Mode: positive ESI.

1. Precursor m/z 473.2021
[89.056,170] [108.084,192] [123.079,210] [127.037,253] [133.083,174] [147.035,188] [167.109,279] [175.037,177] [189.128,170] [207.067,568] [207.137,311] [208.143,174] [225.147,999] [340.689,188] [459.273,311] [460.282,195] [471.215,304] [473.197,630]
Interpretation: Tentative composition C22H33O11+. A better scan would help confirm this. tR 123 s.

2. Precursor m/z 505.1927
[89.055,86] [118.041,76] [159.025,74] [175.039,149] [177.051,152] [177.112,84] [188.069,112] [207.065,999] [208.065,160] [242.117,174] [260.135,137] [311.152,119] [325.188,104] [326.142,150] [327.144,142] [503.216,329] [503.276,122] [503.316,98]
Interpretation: Tentative composition C22H33O13+. A better scan would help confirm this. tR 123 s.

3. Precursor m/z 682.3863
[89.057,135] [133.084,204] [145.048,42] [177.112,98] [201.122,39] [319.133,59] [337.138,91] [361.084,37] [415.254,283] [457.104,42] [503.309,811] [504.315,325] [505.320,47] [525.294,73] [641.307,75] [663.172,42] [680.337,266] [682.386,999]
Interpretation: The ion is C28H60NO17+. A better scan would help confirm this. Confidence 0.93. tR 124 s.
Annotated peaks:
- 133.084: C6H13O3+
- 145.048: C6H9O4+
- 177.112: C8H17O4+
- 319.133: C21H19O3+
- 415.254: C18H39O10+
- 682.386: C28H60NO17+ (precursor)

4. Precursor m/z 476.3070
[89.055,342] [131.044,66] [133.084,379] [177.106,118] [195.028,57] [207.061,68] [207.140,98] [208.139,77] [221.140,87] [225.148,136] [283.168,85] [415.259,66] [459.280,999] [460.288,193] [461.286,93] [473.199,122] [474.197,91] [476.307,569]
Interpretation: [M+NH4]+ of C20H42O11; a weak lead is decaethylene glycol, OCCOCCOCCOCCOCCOCCOCCOCCOCCOCCO or something close to it. A better scan would help confirm this. Confidence 0.66. tR 126 s.
Annotated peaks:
- 133.084: C6H13O3+
- 195.028: C9H7O5+
- 225.148: C13H21O3+
- 459.280: C20H43O11+ loss of NH3
- 476.307: C20H46NO11+ (precursor)
Ranked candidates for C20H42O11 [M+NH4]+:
- decaethylene glycol, OCCOCCOCCOCCOCCOCCOCCOCCOCCOCCO (27%)
- not listed (73%)

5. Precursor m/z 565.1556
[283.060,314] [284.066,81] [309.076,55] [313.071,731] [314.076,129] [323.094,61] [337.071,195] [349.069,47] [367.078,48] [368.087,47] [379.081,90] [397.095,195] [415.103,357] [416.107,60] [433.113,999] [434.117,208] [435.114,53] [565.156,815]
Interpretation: [M+H]+ of C26H28O14; a weak lead is O=c1cc(-c2ccc(O)cc2)oc2c(C3OC(CO)C(O)C(O)C3OC3OC(CO)C(O)C3O)c(O)cc(O)c12 or something close to it. Class: Flavonoids. Confidence 0.52. tR 127 s.
Annotated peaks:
- 283.060: C16H11O5+
- 309.076: C18H13O5+
- 313.071: C17H13O6+
- 323.094: C12H19O10+
- 337.071: C19H13O6+
- 367.078: C20H15O7+
- 397.095: C14H21O13+
- 433.113: C21H21O10+
- 435.114: C17H23O13+
- 565.156: C26H29O14+ (precursor)
Ranked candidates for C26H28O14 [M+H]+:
- Isovitexin 2''-O-arabinoside, O=c1cc(-c2ccc(O)cc2)oc2cc(O)c(C3OC(CO)C(O)C(O)C3OC3OCC(O)C(O)C3O)c(O)c12 (10%)
- O=c1cc(-c2ccc(O)cc2)oc2c(C3OC(CO)C(O)C(O)C3OC3OCC(O)C(O)C3O)c(O)cc(O)c12 (6%)
- O=c1cc(-c2ccc(O)cc2)oc2c(C3OC(CO)C(O)C(O)C3OC3OC(CO)C(O)C3O)c(O)cc(O)c12 (4%)
- not listed (80%)

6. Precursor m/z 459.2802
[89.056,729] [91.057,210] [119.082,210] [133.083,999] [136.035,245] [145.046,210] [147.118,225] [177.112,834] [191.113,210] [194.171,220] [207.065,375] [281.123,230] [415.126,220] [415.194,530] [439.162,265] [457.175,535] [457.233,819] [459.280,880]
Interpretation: The ion is C20H43O11+. A better scan would help confirm this. Much of the strong signal is not assigned to this ion. tR 127 s.

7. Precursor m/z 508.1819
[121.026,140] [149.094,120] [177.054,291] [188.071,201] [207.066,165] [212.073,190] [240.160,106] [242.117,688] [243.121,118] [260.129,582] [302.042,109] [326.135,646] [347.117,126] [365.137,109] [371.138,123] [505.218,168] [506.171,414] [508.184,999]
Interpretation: Likely formula C24H29NO11 ([M+H]+, ion C24H30NO11+). A better scan would help confirm this. Confidence 0.86. tR 128 s.
Annotated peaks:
- 149.094: C10H13O+
- 177.054: C10H9O3+
- 188.071: C11H10NO2+
- 207.066: C11H11O4+
- 240.160: C13H22NO3+
- 242.117: C15H16NO2+
- 260.129: C15H18NO3+
- 326.135: C19H20NO4+
- 365.137: C22H21O5+
- 508.184: C24H30NO11+ (precursor)

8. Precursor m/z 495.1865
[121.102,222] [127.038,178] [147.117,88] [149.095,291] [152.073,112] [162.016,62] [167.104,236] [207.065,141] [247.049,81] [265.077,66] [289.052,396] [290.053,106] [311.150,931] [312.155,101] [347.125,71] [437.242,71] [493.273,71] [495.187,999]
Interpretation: Likely formula C22H32O11 ([M+Na]+, ion C22H32NaO11+). Another ion of the same compound would help confirm this. Confidence 0.86. tR 131 s.
Annotated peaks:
- 127.038: C6H7O3+
- 147.117: C11H15+
- 149.095: C10H13O+
- 167.104: C8H16NaO2+
- 207.065: C11H11O4+
- 311.150: C16H23O6+
- 495.187: C22H32NaO11+ (precursor)

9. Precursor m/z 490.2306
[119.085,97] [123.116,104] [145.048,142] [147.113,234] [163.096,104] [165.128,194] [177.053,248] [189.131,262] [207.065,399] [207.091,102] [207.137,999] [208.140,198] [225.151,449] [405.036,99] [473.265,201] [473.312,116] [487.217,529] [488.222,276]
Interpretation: Tentative composition C22H36NO11+. A better scan would help confirm this. Confidence 0.81. tR 131 s.
Annotated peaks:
- 119.085: C9H11+
- 123.116: C9H15+
- 145.048: C6H9O4+
- 163.096: C7H15O4+
- 165.128: C11H17O+
- 177.053: C10H9O3+
- 207.065: C11H11O4+
- 207.137: C13H19O2+

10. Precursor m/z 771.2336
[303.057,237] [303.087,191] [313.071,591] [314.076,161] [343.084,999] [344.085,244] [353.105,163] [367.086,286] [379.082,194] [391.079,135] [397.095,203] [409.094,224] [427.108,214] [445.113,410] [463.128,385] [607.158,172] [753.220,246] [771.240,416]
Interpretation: [M+H]+ of C34H42O20; a weak lead is 7-O-[alpha-rhamnosyl-(1->2)-glucosyl]isoscoparin, COc1cc(-c2cc(=O)c3c(O)c(C4OC(CO)C(O)C(O)C4O)c(OC4OC(CO)C(O)C(O)C4OC4OC(C)C(O)C(O)C4O)cc3o2)ccc1O or something close to it. Class: Flavonoids. Confidence 0.51. tR 132 s.
Annotated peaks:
- 303.057: C8H15O12+
- 303.087: C16H15O6+
- 313.071: C17H13O6+
- 343.084: C11H19O12+
- 353.105: C13H21O11+
- 367.086: C13H19O12+
- 391.079: C22H15O7+
- 397.095: C14H21O13+
- 427.108: C15H23O14+
- 445.113: C22H21O10+
- 463.128: C15H27O16+
- 607.158: C28H31O15+
- 753.220: C34H41O19+ loss of H2O
- 771.240: C34H43O20+ (precursor)

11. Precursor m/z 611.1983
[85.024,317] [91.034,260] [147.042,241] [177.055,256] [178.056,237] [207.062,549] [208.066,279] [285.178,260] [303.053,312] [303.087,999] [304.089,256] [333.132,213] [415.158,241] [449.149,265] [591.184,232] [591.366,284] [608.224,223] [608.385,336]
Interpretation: The ion is C28H35O15+. A better scan would help confirm this. Much of the strong signal is not assigned to this ion. tR 132 s.

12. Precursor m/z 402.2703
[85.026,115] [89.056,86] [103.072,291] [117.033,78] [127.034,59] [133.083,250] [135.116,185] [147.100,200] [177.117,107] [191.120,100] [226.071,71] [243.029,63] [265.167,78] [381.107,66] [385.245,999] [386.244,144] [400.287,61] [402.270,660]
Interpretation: Likely formula C17H36O9 ([M+NH4]+, ion C17H40NO9+). A better scan would help confirm this. Confidence 0.92. tR 133 s.
Annotated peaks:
- 117.033: C8H5O+
- 135.116: C10H15+
- 147.100: C7H15O3+
- 385.245: C17H37O9+ loss of NH3
- 402.270: C17H40NO9+ (precursor)
Ranked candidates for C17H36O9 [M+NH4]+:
- COCCOCCOCCOCCOCCOCCOCCOCCO (47%)
- not listed (53%)

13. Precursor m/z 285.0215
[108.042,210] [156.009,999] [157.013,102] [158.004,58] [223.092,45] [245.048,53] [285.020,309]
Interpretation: [M+H]+ of C10H9ClN4O2S; best candidate, uncertain: Sulfachloropyridazine, Nc1ccc(S(=O)(=O)Nc2ccc(Cl)nn2)cc1. Confidence 0.62. tR 134 s.
Ranked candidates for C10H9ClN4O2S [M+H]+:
- Sulfachloropyridazine, Nc1ccc(S(=O)(=O)Nc2ccc(Cl)nn2)cc1 (62%)
- not listed (38%)

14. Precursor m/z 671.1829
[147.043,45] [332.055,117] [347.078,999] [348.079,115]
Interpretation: Likely formula C29H34O18 ([M+H]+, ion C29H35O18+). Class: Flavonoids. Confidence 0.93. tR 135 s.
Annotated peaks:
- 147.043: C9H7O2+
Ranked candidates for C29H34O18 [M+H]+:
- COc1cc(-c2oc3cc(O)c(OC)c(O)c3c(=O)c2OC2OC(COC3OC(CO)C(O)C(O)C3O)C(O)C(O)C2O)ccc1O (8%)
- Limocitrin 3-O-sophoroside, COc1cc(-c2oc3c(OC)c(O)cc(O)c3c(=O)c2OC2OC(CO)C(O)C(O)C2OC2OC(CO)C(O)C(O)C2O)ccc1O (3%)
- COc1cc(-c2oc3c(OC)c(O)cc(O)c3c(=O)c2OC2OC(COC3OC(CO)C(O)C(O)C3O)C(O)C(O)C2O)ccc1O (in silico) (3%)
- not listed (86%)

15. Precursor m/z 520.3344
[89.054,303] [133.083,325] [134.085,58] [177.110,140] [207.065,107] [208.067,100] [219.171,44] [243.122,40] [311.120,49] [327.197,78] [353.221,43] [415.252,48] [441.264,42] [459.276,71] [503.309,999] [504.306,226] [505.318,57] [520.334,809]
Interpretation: [M+NH4]+ of C22H46O12, probably undecaethylene glycol, OCCOCCOCCOCCOCCOCCOCCOCCOCCOCCOCCO. A better scan would help confirm this. Confidence 0.78. tR 136 s.
Annotated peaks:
- 177.110: C8H17O4+ from *CCOCCOCCOCCO
- 207.065: C11H11O4+
- 243.122: C12H19O5+
- 327.197: C14H31O8+ from *OCCOCCOCCOCCOCCOCCOCCO
- 415.252: C18H39O10+ from *OCCOCCOCCOCCOCCOCCOCCOCCOCCO
- 441.264: C20H41O10+ from *CCOCCOCCOCCOCCOCCOCCOCCOCCOCCO
- 459.276: C20H43O11+ from *OCCOCCOCCOCCOCCOCCOCCOCCOCCOCCO
- 503.309: C22H47O12+ loss of NH3
- 520.334: C22H50NO12+ (precursor)
Ranked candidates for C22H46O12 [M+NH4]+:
- undecaethylene glycol, OCCOCCOCCOCCOCCOCCOCCOCCOCCOCCOCCO (78%)
- not listed (22%)

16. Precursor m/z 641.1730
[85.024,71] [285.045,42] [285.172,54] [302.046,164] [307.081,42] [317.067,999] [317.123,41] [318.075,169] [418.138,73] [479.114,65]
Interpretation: Likely formula C28H32O17 ([M+H]+, ion C28H33O17+). Confidence 0.95. tR 137 s.
Annotated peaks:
- 285.045: C8H13O11+
- 307.081: C15H15O7+
- 317.067: C16H13O7+
- 317.123: C14H21O8+
- 479.114: C22H23O12+
Ranked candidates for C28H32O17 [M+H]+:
- Isorhamnetin 3-gentiobioside, COc1cc(-c2oc3cc(O)cc(O)c3c(=O)c2OC2OC(COC3OC(CO)C(O)C(O)C3O)C(O)C(O)C2O)ccc1O (21%)
- Isorhamnetin 3-sophoroside, COc1cc(-c2oc3cc(O)cc(O)c3c(=O)c2OC2OC(CO)C(O)C(O)C2OC2OC(CO)C(O)C(O)C2O)ccc1O (5%)
- not listed (74%)

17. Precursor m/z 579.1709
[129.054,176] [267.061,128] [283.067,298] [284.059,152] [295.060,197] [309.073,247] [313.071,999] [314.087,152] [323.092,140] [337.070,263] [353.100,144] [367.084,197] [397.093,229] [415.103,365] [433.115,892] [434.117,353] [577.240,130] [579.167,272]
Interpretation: Likely formula C27H30O14 ([M+H]+, ion C27H31O14+). Confidence 1.00. tR 138 s.
Annotated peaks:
- 129.054: C6H9O3+
- 283.067: C9H15O10+
- 295.060: C17H11O5+
- 309.073: C18H13O5+
- 313.071: C17H13O6+
- 323.092: C19H15O5+
- 337.070: C19H13O6+
- 353.100: C20H17O6+
- 367.084: C13H19O12+
- 415.103: C21H19O9+
- 433.115: C21H21O10+
- 579.167: C27H31O14+ (precursor)
Ranked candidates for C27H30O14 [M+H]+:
- Vitexin-2''-O-rhamnoside, CC1OC(OC2C(c3c(O)cc(O)c4c(=O)cc(-c5ccc(O)cc5)oc34)OC(CO)C(O)C2O)C(O)C(O)C1O (17%)
- CC1OC(Oc2ccccc2-c2cc(=O)c3c(O)cc(O)c(C4OC(CO)C(O)C(O)C4O)c3o2)C(O)C(O)C1O (3%)
- Isovitexin 6''-rhamnoside, CC1OC(OCC2OC(c3c(O)cc4oc(-c5ccc(O)cc5)cc(=O)c4c3O)C(O)C(O)C2O)C(O)C(O)C1O (3%)
- not listed (77%)

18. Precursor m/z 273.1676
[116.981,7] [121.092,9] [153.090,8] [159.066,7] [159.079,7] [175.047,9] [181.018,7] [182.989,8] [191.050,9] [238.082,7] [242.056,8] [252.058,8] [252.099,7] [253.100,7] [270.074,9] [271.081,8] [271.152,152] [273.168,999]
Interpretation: The ion is C12H26NaO5+. Another ion of the same compound would help confirm this. tR 138 s.

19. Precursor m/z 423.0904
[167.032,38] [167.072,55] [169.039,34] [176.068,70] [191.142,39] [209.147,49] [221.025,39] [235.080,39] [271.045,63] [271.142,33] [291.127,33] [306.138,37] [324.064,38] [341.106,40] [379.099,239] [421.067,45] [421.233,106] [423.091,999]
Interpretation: Tentative composition C17H20NaO11+. A better scan would help confirm this. tR 141 s.

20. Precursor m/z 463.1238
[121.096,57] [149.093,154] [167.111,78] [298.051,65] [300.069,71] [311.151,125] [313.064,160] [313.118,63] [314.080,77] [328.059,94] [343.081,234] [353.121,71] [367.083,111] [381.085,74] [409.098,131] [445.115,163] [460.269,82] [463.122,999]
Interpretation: The ion is C22H23O11+. A better scan would help confirm this. tR 141 s.

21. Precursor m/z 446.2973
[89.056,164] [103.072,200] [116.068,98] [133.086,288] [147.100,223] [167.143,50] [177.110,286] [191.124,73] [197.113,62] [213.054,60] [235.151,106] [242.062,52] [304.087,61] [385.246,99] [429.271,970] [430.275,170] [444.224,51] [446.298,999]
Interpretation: [M+NH4]+ of C19H40O10; best candidate, uncertain: nonaethylene glycol monomethyl ether, COCCOCCOCCOCCOCCOCCOCCOCCOCCO. A better scan would help confirm this. Confidence 0.66. tR 142 s.
Annotated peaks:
- 133.086: C6H13O3+
- 147.100: C7H15O3+
- 167.143: C11H19O+
- 235.151: C11H23O5+
- 429.271: C19H41O10+ loss of NH3
- 446.298: C19H44NO10+ (precursor)
Ranked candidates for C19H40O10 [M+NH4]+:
- nonaethylene glycol monomethyl ether, COCCOCCOCCOCCOCCOCCOCCOCCOCCO (66%)
- not listed (34%)

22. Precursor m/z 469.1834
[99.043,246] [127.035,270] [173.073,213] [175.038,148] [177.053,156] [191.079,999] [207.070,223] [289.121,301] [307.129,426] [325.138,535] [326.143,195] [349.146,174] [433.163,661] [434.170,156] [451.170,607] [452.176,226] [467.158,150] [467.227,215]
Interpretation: Mass differences fit H2O to 451.170, 2 H2O to 433.163, C6H10O5 to 307.129, C6H12O6 to 289.121. tR 142 s.

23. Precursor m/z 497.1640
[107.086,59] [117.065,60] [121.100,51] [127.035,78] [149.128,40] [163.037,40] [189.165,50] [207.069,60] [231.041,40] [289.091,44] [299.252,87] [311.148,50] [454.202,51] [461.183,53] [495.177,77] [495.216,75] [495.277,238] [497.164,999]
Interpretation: Mass differences fit HCl to 461.183. Low-mass fragments fit 117.065 C4H9N2O2+, 107.086 C8H11+. tR 142 s.

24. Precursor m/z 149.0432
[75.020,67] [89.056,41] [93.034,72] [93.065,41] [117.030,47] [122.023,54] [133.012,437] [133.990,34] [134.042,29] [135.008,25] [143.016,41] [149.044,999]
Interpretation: The ion is C4H6N4NaO+. A better scan would help confirm this. Confidence 0.90. tR 143 s.

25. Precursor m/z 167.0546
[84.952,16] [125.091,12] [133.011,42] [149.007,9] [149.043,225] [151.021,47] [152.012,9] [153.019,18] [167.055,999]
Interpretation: Likely formula C5H10O6 ([M+H]+, ion C5H11O6+). A better scan would help confirm this. Confidence 0.78. tR 144 s.
Annotated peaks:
- 133.011: C4H5O5+ loss of CH6O
- 149.043: C5H9O5+ loss of H2O
- 167.055: C5H11O6+ (precursor)
Ranked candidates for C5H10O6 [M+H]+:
- Xylonic acid, O=C(O)C(O)C(O)C(O)CO (24%)
- Xylan,Birch, OC1OC(O)C(O)C(O)C1O (5%)
- not listed (71%)

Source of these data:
Species: Citrus sinensis
MS platform: maXis 4G
Study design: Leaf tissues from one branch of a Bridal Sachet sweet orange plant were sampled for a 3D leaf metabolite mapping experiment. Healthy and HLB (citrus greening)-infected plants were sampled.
Sample metadata: extract: ethanol (100%); material: leaf
Data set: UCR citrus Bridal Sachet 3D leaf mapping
